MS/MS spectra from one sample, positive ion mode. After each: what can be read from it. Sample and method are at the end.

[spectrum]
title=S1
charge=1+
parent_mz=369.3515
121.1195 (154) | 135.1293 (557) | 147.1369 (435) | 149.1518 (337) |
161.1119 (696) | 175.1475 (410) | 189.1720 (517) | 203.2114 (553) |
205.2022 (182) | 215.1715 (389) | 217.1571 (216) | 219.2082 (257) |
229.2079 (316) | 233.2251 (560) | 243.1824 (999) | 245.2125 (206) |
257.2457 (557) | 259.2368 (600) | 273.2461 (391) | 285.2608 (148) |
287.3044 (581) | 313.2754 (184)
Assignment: Ion formula probably C27H45+. A better scan would help confirm this. Much of the strong signal is not assigned to this ion. RT = 28.4 min

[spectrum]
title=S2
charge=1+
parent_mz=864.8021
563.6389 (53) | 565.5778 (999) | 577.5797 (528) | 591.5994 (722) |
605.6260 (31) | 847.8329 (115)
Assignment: Ion formula probably C54H106NO6+. RT = 28.5 min

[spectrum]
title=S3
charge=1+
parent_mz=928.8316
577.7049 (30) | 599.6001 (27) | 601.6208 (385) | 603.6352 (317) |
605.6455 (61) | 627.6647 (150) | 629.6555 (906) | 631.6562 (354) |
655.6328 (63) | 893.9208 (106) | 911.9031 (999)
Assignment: Ion formula probably C59H110NO6+. A better scan would help confirm this. RT = 28.4 min

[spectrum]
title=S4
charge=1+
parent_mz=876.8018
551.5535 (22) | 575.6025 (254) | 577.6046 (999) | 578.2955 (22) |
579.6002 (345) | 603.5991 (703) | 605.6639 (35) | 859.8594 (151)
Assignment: Ion formula probably C55H106NO6+. A better scan would help confirm this. RT = 28.4 min

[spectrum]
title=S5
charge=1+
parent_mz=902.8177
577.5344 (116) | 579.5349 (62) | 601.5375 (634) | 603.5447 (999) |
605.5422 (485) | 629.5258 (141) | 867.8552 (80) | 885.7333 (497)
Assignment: Ion formula C57H108NO6+; adduct and structure open. RT = 28.5 min

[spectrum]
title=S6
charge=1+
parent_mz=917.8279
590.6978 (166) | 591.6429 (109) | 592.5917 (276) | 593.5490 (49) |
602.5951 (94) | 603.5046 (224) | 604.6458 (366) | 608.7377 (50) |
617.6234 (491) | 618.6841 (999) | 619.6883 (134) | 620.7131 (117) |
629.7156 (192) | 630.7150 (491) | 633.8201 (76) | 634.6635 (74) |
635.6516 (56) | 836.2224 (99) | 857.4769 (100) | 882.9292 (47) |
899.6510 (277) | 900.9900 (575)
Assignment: Ion formula C57H109N2O6+; adduct and structure open. This ion alone may not settle the call. RT = 28.4 min

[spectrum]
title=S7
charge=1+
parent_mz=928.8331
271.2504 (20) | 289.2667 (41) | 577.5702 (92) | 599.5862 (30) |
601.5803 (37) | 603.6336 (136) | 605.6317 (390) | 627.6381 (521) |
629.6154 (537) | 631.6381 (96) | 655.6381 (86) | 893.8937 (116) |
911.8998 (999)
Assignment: Ion formula probably C59H110NO6+. RT = 28.5 min

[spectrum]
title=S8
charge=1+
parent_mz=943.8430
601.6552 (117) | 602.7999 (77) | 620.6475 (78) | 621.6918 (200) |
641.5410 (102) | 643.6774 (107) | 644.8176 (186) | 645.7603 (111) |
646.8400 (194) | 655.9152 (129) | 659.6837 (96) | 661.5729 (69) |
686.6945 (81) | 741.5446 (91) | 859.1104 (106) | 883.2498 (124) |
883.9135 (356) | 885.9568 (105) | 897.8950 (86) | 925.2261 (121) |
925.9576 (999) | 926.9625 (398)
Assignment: Ion formula probably C59H111N2O6+. This ion alone may not settle the call. RT = 28.4 min

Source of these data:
Source: Homo sapiens
Mass spectrometer: LTQ Velos ETD
Sample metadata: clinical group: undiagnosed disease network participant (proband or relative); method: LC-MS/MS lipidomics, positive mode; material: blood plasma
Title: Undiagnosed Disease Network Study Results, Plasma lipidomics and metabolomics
